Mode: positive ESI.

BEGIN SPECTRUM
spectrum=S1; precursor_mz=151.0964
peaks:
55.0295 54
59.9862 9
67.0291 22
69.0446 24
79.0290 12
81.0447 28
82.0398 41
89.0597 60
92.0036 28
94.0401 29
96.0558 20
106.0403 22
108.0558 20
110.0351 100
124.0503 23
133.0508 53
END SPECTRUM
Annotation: Ion formula C6H15O4+; adduct and structure open. The spectrum may be mixed. tR 1.4 min. Energy setting: 53.

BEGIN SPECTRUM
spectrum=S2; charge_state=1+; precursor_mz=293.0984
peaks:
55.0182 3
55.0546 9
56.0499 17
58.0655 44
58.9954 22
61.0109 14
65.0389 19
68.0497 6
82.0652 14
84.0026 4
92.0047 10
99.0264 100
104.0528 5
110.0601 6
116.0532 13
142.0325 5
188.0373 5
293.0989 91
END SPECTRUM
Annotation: Tentative composition C11H21N2O3S2+. tR 1.4 min. Energy setting: 53.
Peaks: 293.0989 precursor | 188.0373 C7H10NO3S+ | 142.0325 C6H8NOS+ | 116.0532 C5H10NS+ | 110.0601 C6H8NO+ | 104.0528 C4H10NS+ | 99.0264 C5H7S+ | 82.0652 C5H8N+ | 68.0497 C4H6N+ | 65.0389 C5H5+ | 61.0109 C2H5S+ | 58.9954 C2H3S+ | 58.0655 C3H8N+ | 56.0499 C3H6N+ | 55.0546 C4H7+
Structure candidates for C11H20N2O3S2 [M+H]+, most likely first: 0.16 CSCCC(NC(=O)C1CSC(C)(C)N1)C(=O)O (in silico) | 0.84 other

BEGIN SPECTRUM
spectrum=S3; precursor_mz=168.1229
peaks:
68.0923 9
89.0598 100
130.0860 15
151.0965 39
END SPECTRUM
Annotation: [M+NH4]+ of C6H14O4, probably Triethylene glycol, OCCOCCOCCO. Likely class: Organooxygen compounds. tR 1.4 min. Energy setting: 53.
Peaks: 151.0965 C6H15O4+ (NH3 lost) | 89.0598 C4H9O2+ (C2H9NO2 lost)
Structure candidates for C6H14O4 [M+NH4]+, most likely first: 0.77 Triethylene glycol, OCCOCCOCCO | 0.23 other

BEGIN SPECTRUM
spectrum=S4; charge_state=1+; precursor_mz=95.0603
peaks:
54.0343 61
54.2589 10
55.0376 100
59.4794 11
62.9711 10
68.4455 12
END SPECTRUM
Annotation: Ion formula C5H7N2+; adduct and structure open. Some main peaks are unassigned, so the spectrum may be mixed. tR 1.4 min. Energy setting: 53.

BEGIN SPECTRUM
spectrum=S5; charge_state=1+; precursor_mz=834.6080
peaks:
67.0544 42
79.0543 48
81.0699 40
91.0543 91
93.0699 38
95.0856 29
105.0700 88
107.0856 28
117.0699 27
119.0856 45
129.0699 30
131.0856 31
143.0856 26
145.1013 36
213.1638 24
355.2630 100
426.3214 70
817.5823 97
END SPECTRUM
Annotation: [2M+NH4]+ of C24H40O5; best candidate, uncertain: cholic acid, CC(CCC(=O)O)C1CCC2C3C(O)CC4CC(O)CCC4(C)C3CC(O)C12C. Likely class: Steroids and steroid derivatives. This ion alone may not settle the call. tR 1.5 min. Energy setting: 53.
Peaks: 817.5823 C48H81O10+ (NH3 lost) | 426.3214 C24H44NO5+ | 355.2630 C24H35O2+ | 213.1638 C16H21+ | 145.1013 C11H13+ | 143.0856 C11H11+ | 131.0856 C10H11+ | 129.0699 C10H9+ | 119.0856 C9H11+ | 117.0699 C9H9+ | 107.0856 C8H11+ | 105.0700 C8H9+ | 95.0856 C7H11+ | 93.0699 C7H9+ | 91.0543 C7H7+ | 81.0699 C6H9+ | 79.0543 C6H7+ | 67.0544 C5H7+

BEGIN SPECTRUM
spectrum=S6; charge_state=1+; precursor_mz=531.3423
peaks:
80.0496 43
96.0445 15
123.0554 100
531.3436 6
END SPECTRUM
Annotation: Formula candidates: C30H47N2O6+ 0.80. Assuming C30H47N2O6+: assigned ions: 123.0554 C6H7N2O+, 96.0445 C5H6NO+, 80.0496 C5H6N+. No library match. tR 1.5 min. Energy setting: 53.

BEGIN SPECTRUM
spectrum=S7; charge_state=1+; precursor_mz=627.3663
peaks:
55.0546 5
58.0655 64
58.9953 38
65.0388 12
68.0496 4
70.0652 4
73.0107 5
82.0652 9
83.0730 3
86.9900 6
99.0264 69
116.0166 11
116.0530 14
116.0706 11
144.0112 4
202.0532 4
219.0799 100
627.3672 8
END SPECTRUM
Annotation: Low-mass fragments fit 116.0706 C5H10NO2+, 82.0652 C5H8N+, 65.0388 C5H5+, 58.0655 C3H8N+, 55.0546 C4H7+. No confident formula. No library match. tR 1.5 min. Energy setting: 53.

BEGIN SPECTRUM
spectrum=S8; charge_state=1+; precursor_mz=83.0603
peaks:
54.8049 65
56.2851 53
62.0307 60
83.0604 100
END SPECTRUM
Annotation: Ion formula C4H7N2+; adduct and structure open. A better scan would help confirm this. Some main peaks are unassigned, so the spectrum may be mixed. tR 1.6 min. Energy setting: 53.

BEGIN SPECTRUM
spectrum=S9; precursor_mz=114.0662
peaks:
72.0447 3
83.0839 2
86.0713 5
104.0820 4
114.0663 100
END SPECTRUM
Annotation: Likely formula C4H7N3O ([M+H]+, ion C4H8N3O+). tR 1.6 min. Energy setting: 53.
Peaks: 114.0663 precursor | 86.0713 C3H8N3+ (CO lost) | 72.0447 C3H6NO+ (CH2N2 lost)
Structure candidates for C4H7N3O [M+H]+, most likely first: 0.42 Creatinine, Cn1cc(O)nc1N | 0.58 other

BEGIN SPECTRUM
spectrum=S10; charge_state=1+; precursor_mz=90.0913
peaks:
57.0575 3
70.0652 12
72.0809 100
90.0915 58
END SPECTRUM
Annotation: [M+H]+ of C4H11NO, probably Dimethylethanolamine, CN(C)CCO. Likely class: Organonitrogen compounds. tR 1.6 min. Energy setting: 53.
Peaks: 90.0915 precursor | 72.0809 C4H10N+ (H2O lost)
Structure candidates for C4H11NO [M+H]+, most likely first: 0.77 Dimethylethanolamine, CN(C)CCO | 0.23 other

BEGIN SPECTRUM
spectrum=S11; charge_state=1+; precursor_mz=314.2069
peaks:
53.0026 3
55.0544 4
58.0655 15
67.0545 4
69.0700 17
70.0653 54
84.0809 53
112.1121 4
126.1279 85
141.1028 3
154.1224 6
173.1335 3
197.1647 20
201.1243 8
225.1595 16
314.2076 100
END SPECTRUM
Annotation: Tentative composition C15H28N3O4+. This spectrum alone may not be enough to confirm it. tR 1.6 min. Energy setting: 53.
Peaks: 314.2076 precursor | 225.1595 C12H21N2O2+ (C3H7NO2 lost) | 201.1243 C9H17N2O3+ | 197.1647 C11H21N2O+ | 154.1224 C9H16NO+ | 126.1279 C8H16N+ | 112.1121 C7H14N+ | 84.0809 C5H10N+ | 70.0653 C4H8N+ | 69.0700 C5H9+ | 67.0545 C5H7+ | 58.0655 C3H8N+ | 55.0544 C4H7+
Structure candidates for C15H27N3O4 [M+H]+, most likely first: 0.32 Val-Val-Pro, CC(C)C(N)C(=O)NC(C(=O)N1CCCC1C(=O)O)C(C)C | 0.68 other

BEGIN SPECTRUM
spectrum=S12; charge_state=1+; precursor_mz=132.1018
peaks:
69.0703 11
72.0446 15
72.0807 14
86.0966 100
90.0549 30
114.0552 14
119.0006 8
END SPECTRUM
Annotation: [M+H]+ of C6H13NO2; a weak lead is Leucine, CC(C)CC(N)C(=O)O or something close to it. Likely class: Carboxylic acids and derivatives. tR 1.6 min. Energy setting: 53.
Peaks: 90.0549 C3H8NO2+ (C3H6 lost) | 86.0966 C5H12N+ (CH2O2 lost) | 72.0807 C4H10N+ (C2H4O2 lost) | 72.0446 C3H6NO+ (C3H8O lost) | 69.0703 C5H9+ (CH5NO2 lost)
Structure candidates for C6H13NO2 [M+H]+, most likely first: 0.53 Leucine, CC(C)CC(N)C(=O)O | 0.06 Isoleucine, CCC(C)C(N)C(=O)O | 0.41 other

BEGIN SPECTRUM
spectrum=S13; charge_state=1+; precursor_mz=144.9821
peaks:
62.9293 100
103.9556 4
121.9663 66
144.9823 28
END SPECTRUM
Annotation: Likely inorganic or metal-containing ion. tR 1.6 min. Energy setting: 53.

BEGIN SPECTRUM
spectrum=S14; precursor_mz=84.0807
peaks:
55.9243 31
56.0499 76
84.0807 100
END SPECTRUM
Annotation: Ion formula C5H10N+; adduct and structure open. A better scan would help confirm this. The spectrum may be mixed. tR 1.7 min. Energy setting: 53.
Peaks: 84.0807 precursor | 56.0499 C3H6N+ (C2H4 lost)
Structure candidates for C5H9N [M+H]+, most likely first: 0.09 Pentanenitrile, CCCCC#N | 0.04 2-Methylbutyronitrile, CCC(C)C#N | 0.87 other

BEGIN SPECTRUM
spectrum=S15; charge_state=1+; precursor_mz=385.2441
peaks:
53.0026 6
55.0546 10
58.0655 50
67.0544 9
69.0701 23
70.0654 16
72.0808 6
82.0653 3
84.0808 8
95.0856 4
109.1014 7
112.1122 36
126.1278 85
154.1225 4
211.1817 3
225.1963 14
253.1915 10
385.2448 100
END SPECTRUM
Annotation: Formula candidates: C18H33N4O5+ 0.51. If right, neutral C18H32N4O5, [M+H]+. Assuming C18H33N4O5+: main product ions: 253.1915 C14H25N2O2+, 225.1963 C13H25N2O+, 154.1225 C9H16NO+, 126.1278 C8H16N+, 112.1122 C7H14N+, 109.1014 C8H13+, 95.0856 C7H11+, 84.0808 C5H10N+, 72.0808 C4H10N+, 70.0654 C4H8N+, 69.0701 C5H9+, 67.0544 C5H7+, 58.0655 C3H8N+, 55.0546 C4H7+, 53.0026 C3HO+. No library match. tR 1.7 min. Energy setting: 53.

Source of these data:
Organism: Mus musculus
Acquired on: Thermo Q Exactive Orbitrap
Study design: Tests whether hypothalamic signalling changes the gut environment. Male mice received intracerebroventricular leptin or saline, and duodenal content was profiled by metabolomics four hours later.
Material: duodenum intestinal content
Treatment: vehicle (saline)
Time: 4 h after injection
This injection: treatment group: Vehicle; sample source: Intestinal content
Study: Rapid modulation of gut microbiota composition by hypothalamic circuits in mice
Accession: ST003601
